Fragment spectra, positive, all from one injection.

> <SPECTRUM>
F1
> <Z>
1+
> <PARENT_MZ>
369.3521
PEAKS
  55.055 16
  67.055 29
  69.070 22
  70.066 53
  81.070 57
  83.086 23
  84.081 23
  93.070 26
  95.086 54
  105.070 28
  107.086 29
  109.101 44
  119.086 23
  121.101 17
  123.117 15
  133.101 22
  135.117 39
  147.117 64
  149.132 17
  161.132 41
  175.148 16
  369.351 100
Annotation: By mass alone: 161.132 C12H17+, 149.132 C11H17+, 147.117 C11H15+, 135.117 C10H15+, 133.101 C10H13+, 123.117 C9H15+, 121.101 C9H13+, 119.086 C9H11+, 109.101 C8H13+, 107.086 C8H11+, 105.070 C8H9+, 95.086 C7H11+, 93.070 C7H9+, 84.081 C5H10N+, 83.086 C6H11+, 81.070 C6H9+, 70.066 C4H8N+, 69.070 C5H9+, 67.055 C5H7+, 55.055 C4H7+. Possible markers: 84.081 (lysine or pipecolate immonium), 70.066 (proline immonium). Retention time: 79 s.

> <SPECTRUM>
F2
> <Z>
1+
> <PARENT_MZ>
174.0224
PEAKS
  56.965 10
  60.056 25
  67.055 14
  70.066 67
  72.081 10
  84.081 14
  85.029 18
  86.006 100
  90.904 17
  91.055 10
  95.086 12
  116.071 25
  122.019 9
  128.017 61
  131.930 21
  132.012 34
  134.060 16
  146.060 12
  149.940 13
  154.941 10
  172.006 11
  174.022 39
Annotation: Best ion formula, uncertain: C6H8NO3S+. The call may need more than this one scan. Estimated probability 0.76. Retention time: 79 s.
Peaks:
  m/z 67.055 C5H7+
  m/z 70.066 C4H8N+
  m/z 85.029 C4H5O2+ (loss of C2H3NOS)
  m/z 86.006 C3H4NS+ (loss of C3H4O3)
  m/z 128.017 C5H6NOS+ (loss of CH2O2)
  m/z 132.012 C4H6NO2S+ (loss of C2H2O)
  m/z 174.022 C6H8NO3S+ precursor
Possible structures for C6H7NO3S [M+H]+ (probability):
  7-oxo-4-thia-1-azabicyclo[3.2.0]heptane-2-carboxylic acid, O=C(O)C1CSC2CC(=O)N21 12%
  CC(=O)C1=NC(C(=O)O)CS1 (in silico) 12%
  7-oxo-4-thia-1-azabicyclo[3.2.0]heptane-3-carboxylic acid, O=C(O)C1CN2C(=O)CC2S1 3%
  none of these 73%

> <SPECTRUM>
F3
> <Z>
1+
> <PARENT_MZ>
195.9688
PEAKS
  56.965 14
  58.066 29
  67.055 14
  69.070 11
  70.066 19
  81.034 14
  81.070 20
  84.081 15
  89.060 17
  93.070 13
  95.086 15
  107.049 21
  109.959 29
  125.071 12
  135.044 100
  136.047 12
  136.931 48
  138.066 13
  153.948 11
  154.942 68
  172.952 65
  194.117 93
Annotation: Unassigned. Retention time: 79 s.

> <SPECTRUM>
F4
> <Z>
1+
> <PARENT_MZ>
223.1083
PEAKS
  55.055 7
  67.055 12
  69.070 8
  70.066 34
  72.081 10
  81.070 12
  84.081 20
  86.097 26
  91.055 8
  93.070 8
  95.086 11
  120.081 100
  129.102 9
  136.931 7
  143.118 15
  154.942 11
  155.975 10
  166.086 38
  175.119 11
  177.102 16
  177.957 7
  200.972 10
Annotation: [M+H]+ of C11H14N2O3; probably Glycyl-phenylalanine, NCC(=O)NC(Cc1ccccc1)C(=O)O or a near isomer. Estimated probability 0.78. Retention time: 79 s.
Peaks:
  m/z 55.055 C4H7+
  m/z 67.055 C5H7+
  m/z 69.070 C5H9+
  m/z 70.066 C4H8N+
  m/z 72.081 C4H10N+
  m/z 81.070 C6H9+
  m/z 84.081 C5H10N+
  m/z 86.097 C5H12N+
  m/z 91.055 C7H7+
  m/z 93.070 C7H9+
  m/z 95.086 C7H11+
  m/z 120.081 C8H10N+
  m/z 166.086 C9H12NO2+ (loss of C2H3NO)
  m/z 177.102 C10H13N2O+ (loss of CH2O2)
Possible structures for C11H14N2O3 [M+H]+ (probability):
  Glycyl-phenylalanine, NCC(=O)NC(Cc1ccccc1)C(=O)O 78%
  none of these 22%

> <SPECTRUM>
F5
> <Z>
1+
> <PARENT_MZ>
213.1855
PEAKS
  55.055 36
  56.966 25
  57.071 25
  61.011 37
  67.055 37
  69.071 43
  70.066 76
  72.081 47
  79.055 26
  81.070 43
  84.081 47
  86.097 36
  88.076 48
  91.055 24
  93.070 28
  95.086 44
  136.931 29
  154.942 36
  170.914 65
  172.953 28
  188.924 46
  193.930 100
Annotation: By mass alone: 95.086 C7H11+, 81.070 C6H9+, 69.071 C5H9+, 67.055 C5H7+, 57.071 C4H9+, 55.055 C4H7+. Retention time: 79 s.

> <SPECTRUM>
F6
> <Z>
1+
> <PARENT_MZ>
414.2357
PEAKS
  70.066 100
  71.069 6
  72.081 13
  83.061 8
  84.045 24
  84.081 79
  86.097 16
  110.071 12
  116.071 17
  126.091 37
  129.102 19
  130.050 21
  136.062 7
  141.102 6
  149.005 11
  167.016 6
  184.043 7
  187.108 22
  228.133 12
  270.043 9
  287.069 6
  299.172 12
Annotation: Likely formula C18H31N5O6 ([M+H]+, ion C18H32N5O6+). This scan alone may not settle the call. Estimated probability 0.80. Retention time: 80 s.
Peaks:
  m/z 70.066 C4H8N+
  m/z 72.081 C4H10N+
  m/z 83.061 C4H7N2+
  m/z 84.045 C4H6NO+
  m/z 84.081 C5H10N+
  m/z 86.097 C5H12N+
  m/z 110.071 C5H8N3+
  m/z 116.071 C5H10NO2+
  m/z 126.091 C7H12NO+
  m/z 129.102 C6H13N2O+
  m/z 130.050 C5H8NO3+
  m/z 136.062 C5H6N5+
  m/z 141.102 C7H13N2O+
  m/z 187.108 C8H15N2O3+
  m/z 299.172 C13H23N4O4+

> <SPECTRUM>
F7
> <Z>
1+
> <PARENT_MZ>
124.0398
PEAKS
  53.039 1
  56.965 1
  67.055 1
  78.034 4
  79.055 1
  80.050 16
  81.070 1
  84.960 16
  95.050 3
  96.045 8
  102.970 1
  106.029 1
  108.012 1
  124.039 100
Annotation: [M+H]+ of C6H5NO2; probably nicotinic acid, O=C(O)c1cccnc1 or a near isomer. Estimated probability 0.72. Retention time: 81 s.
Peaks:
  m/z 78.034 C5H4N+ (loss of CH2O2)
  m/z 80.050 C5H6N+ (loss of CO2)
  m/z 96.045 C5H6NO+ (loss of CO)
  m/z 124.039 C6H6NO2+ precursor
Possible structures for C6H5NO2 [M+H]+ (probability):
  nicotinic acid, O=C(O)c1cccnc1 46%
  none of these 54%

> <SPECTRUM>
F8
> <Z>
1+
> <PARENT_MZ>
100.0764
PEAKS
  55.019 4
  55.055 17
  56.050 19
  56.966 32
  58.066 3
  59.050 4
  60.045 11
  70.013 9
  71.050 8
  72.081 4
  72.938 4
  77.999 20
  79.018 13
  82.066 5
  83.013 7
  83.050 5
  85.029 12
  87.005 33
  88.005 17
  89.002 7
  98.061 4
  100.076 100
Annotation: Likely formula C5H9NO ([M+H]+, ion C5H10NO+). Retention time: 84 s.

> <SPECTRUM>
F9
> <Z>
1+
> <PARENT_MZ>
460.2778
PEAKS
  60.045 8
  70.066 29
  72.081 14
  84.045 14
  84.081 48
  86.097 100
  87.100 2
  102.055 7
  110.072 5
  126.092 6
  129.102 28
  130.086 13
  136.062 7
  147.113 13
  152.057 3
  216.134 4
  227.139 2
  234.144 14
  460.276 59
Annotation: By mass alone: 147.113 C6H15N2O2+, 102.055 C4H8NO2+, 86.097 C5H12N+, 84.081 C5H10N+, 84.045 C4H6NO+, 72.081 C4H10N+, 70.066 C4H8N+, 60.045 C2H6NO+. Possible markers: 86.097 (leucine or isoleucine immonium), 84.081 (lysine or pipecolate immonium), 70.066 (proline immonium). Ranked ion formulas (unconfirmed): C20H38N5O7+ (score 0.13, explains 98%). Retention time: 84 s.

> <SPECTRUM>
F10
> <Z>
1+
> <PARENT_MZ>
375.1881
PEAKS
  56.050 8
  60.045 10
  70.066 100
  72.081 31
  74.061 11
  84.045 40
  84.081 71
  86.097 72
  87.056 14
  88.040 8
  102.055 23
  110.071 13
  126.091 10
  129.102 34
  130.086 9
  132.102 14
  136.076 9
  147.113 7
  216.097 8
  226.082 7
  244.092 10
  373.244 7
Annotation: Likely formula C15H26N4O7 ([M+H]+, ion C15H27N4O7+). Estimated probability 0.80. Retention time: 85 s.
Peaks:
  m/z 56.050 C3H6N+
  m/z 60.045 C2H6NO+
  m/z 70.066 C4H8N+
  m/z 72.081 C4H10N+
  m/z 74.061 C3H8NO+
  m/z 84.045 C4H6NO+
  m/z 84.081 C5H10N+
  m/z 86.097 C5H12N+
  m/z 87.056 C3H7N2O+
  m/z 88.040 C3H6NO2+
  m/z 102.055 C4H8NO2+
  m/z 110.071 C5H8N3+
  m/z 126.091 C7H12NO+
  m/z 129.102 C6H13N2O+
  m/z 130.086 C6H12NO2+
  m/z 132.102 C6H14NO2+
  m/z 136.076 C8H10NO+
  m/z 147.113 C6H15N2O2+
  m/z 216.097 C8H14N3O4+
  m/z 226.082 C9H12N3O4+
  m/z 244.092 C9H14N3O5+
Possible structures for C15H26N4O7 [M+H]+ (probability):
  Gln-Asp-Ile, CCC(C)C(NC(=O)C(CC(=O)O)NC(=O)C(N)CCC(N)=O)C(=O)O 7%
  Asn-Glu-Ile, CCC(C)C(NC(=O)C(CCC(=O)O)NC(=O)C(N)CC(N)=O)C(=O)O 3%
  none of these 90%

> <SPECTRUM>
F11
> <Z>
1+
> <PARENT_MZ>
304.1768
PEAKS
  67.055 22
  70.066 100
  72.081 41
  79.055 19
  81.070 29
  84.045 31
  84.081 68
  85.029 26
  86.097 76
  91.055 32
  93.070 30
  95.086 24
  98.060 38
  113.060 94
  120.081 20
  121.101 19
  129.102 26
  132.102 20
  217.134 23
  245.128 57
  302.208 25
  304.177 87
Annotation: Ion formula C14H26NO6+; adduct and structure open. This scan alone may not settle the call. Estimated probability 0.96. Retention time: 86 s.
Peaks:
  m/z 67.055 C5H7+
  m/z 79.055 C6H7+
  m/z 81.070 C6H9+
  m/z 85.029 C4H5O2+
  m/z 91.055 C7H7+
  m/z 93.070 C7H9+
  m/z 95.086 C7H11+
  m/z 113.060 C6H9O2+
  m/z 121.101 C9H13+
  m/z 304.177 C14H26NO6+ precursor

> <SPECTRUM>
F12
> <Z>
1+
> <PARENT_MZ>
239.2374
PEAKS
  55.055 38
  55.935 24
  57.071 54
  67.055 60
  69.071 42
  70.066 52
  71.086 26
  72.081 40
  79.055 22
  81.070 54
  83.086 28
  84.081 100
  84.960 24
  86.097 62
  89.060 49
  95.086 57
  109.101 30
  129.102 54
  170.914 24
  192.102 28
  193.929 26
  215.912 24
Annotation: By mass alone: 109.101 C8H13+, 95.086 C7H11+, 83.086 C6H11+, 81.070 C6H9+, 71.086 C5H11+, 69.071 C5H9+, 67.055 C5H7+, 57.071 C4H9+, 55.055 C4H7+. Retention time: 90 s.

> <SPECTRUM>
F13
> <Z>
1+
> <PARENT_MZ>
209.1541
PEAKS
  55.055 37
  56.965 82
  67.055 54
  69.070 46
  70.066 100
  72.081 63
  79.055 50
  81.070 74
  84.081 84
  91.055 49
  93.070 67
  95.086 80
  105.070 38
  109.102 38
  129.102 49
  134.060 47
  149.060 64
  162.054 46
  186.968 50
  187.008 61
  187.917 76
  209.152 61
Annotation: By mass alone: 109.102 C8H13+, 105.070 C8H9+, 95.086 C7H11+, 93.070 C7H9+, 91.055 C7H7+, 81.070 C6H9+, 79.055 C6H7+, 72.081 C4H10N+, 69.070 C5H9+, 67.055 C5H7+, 55.055 C4H7+. Possible markers: 91.055 (benzyl or tropylium). Retention time: 91 s.

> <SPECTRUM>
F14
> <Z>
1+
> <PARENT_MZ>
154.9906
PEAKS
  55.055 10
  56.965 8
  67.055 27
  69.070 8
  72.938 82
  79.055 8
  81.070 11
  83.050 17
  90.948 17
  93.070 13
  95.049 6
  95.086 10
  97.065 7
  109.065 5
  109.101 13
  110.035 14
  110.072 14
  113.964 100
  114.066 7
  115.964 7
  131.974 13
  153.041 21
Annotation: Reads as iron adduct ion (FeC4H7N2O+). Estimated probability 0.94. Retention time: 91 s.

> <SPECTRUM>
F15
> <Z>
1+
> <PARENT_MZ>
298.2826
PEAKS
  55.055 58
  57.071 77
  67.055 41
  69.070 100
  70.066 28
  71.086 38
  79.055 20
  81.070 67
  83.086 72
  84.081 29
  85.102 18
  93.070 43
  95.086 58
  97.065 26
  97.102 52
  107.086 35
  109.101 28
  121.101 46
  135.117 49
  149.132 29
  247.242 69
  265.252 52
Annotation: By mass alone: 97.102 C7H13+, 97.065 C6H9O+, 95.086 C7H11+, 93.070 C7H9+, 85.102 C6H13+, 84.081 C5H10N+, 83.086 C6H11+, 81.070 C6H9+, 79.055 C6H7+, 71.086 C5H11+, 70.066 C4H8N+, 69.070 C5H9+, 67.055 C5H7+, 57.071 C4H9+, 55.055 C4H7+. Possible markers: 84.081 (lysine or pipecolate immonium), 70.066 (proline immonium). Retention time: 92 s.

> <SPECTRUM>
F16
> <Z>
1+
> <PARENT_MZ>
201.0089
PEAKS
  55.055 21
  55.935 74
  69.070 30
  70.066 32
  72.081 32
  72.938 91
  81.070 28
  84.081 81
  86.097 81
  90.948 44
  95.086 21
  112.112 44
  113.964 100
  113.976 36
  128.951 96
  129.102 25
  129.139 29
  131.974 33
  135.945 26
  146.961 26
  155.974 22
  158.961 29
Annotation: Reads as iron adduct ion (FeC7H10N2Na+). Estimated probability 0.94. Retention time: 92 s.

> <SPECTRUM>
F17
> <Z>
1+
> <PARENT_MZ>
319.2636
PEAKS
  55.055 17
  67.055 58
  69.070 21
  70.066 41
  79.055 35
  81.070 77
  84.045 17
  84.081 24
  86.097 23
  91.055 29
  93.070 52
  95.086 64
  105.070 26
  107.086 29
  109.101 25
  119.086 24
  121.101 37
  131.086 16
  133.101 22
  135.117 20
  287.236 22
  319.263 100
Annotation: By mass alone: 135.117 C10H15+, 133.101 C10H13+, 131.086 C10H11+, 121.101 C9H13+, 119.086 C9H11+, 109.101 C8H13+, 107.086 C8H11+, 105.070 C8H9+, 95.086 C7H11+, 93.070 C7H9+, 91.055 C7H7+, 86.097 C5H12N+, 84.081 C5H10N+, 84.045 C4H6NO+, 81.070 C6H9+, 79.055 C6H7+, 70.066 C4H8N+, 69.070 C5H9+, 67.055 C5H7+, 55.055 C4H7+. Possible markers: 91.055 (benzyl or tropylium), 86.097 (leucine or isoleucine immonium), 84.081 (lysine or pipecolate immonium). Retention time: 93 s.

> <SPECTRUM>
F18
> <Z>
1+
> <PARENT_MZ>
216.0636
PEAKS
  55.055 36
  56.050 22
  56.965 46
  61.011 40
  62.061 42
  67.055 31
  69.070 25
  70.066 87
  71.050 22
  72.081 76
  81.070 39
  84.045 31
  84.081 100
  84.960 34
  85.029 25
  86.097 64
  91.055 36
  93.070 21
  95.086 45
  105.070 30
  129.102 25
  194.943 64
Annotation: By mass alone: 105.070 C8H9+, 93.070 C7H9+, 91.055 C7H7+, 85.029 C4H5O2+, 84.045 C4H6NO+, 81.070 C6H9+, 72.081 C4H10N+, 71.050 C4H7O+, 70.066 C4H8N+, 69.070 C5H9+, 67.055 C5H7+, 62.061 C2H8NO+, 56.050 C3H6N+, 55.055 C4H7+. Possible markers: 91.055 (benzyl or tropylium), 84.045 (glutamate or glutamine fragment), 70.066 (proline immonium). Ranked ion formulas (unconfirmed): C5H15NO6P+ (score 0.25, explains 66%). Retention time: 93 s.

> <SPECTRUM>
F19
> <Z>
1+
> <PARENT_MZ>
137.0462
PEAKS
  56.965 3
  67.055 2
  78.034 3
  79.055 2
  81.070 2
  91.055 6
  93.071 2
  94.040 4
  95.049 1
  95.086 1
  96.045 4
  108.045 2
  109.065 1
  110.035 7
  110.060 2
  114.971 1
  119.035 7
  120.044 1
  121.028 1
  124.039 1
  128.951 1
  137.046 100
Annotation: Likely formula C5H4N4O ([M+H]+, ion C5H5N4O+). Retention time: 93 s.

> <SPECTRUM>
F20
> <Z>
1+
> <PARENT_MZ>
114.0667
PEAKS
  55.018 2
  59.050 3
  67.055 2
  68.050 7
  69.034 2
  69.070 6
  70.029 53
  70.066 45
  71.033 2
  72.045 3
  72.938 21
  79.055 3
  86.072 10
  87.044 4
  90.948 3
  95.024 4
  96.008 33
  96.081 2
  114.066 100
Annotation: [M+H]+ of C4H7N3O; probably Creatinine, CN1CC(=O)NC1=N or a near isomer. Retention time: 94 s.

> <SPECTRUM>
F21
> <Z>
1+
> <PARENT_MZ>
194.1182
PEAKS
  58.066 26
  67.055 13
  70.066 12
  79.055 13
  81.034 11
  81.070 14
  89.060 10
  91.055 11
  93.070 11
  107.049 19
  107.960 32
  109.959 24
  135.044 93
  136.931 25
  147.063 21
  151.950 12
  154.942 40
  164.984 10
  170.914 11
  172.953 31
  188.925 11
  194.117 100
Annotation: Likely formula C11H15NO2 ([M+H]+, ion C11H16NO2+). Estimated probability 0.77. Retention time: 95 s.
Peaks:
  m/z 58.066 C3H8N+
  m/z 67.055 C5H7+
  m/z 70.066 C4H8N+
  m/z 79.055 C6H7+
  m/z 81.034 C5H5O+
  m/z 81.070 C6H9+
  m/z 91.055 C7H7+
  m/z 93.070 C7H9+
  m/z 107.049 C7H7O+ (loss of C4H9NO)
  m/z 135.044 C8H7O2+ (loss of C3H9N)
  m/z 194.117 C11H16NO2+ precursor

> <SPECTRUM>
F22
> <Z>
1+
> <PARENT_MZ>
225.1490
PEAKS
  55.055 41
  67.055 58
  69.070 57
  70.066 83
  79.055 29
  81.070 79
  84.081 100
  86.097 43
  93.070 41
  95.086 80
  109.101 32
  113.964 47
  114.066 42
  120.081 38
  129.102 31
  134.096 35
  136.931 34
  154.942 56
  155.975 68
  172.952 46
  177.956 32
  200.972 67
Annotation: By mass alone: 109.101 C8H13+, 95.086 C7H11+, 93.070 C7H9+, 86.097 C5H12N+, 81.070 C6H9+, 79.055 C6H7+, 69.070 C5H9+, 67.055 C5H7+, 55.055 C4H7+. Possible markers: 86.097 (leucine or isoleucine immonium). Retention time: 96 s.

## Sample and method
Sample origin: Mus musculus
Instrument: Q Exactive Plus
Preparation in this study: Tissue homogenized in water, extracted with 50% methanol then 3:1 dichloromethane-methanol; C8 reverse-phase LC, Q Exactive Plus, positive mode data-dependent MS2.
Sample: health: acute Chagas disease (T. cruzi infected); treatment: vehicle; material: large intestine tissue; intestine segment position: A; time: 10 days of treatment
Project: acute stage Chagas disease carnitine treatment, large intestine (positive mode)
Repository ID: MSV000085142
